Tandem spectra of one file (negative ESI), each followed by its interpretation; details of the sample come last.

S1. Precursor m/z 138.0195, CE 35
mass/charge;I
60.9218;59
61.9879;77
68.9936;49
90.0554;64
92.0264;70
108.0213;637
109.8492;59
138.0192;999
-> The ion is C6H4NO3-. RT 521 s.

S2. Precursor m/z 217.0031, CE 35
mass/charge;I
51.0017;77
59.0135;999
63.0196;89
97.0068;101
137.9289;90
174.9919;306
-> Precursor loses C2H2O to 174.9919. RT 521 s.

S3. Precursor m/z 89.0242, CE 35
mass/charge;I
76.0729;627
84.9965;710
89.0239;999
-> The ion is C3H5O3-. This scan alone may not settle the call. Much of the strong signal is not assigned to this ion. RT 521 s.

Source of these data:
Source: Vibrio cholerae
Mass spectrometer: Thermo Fusion Orbitrap
Sample: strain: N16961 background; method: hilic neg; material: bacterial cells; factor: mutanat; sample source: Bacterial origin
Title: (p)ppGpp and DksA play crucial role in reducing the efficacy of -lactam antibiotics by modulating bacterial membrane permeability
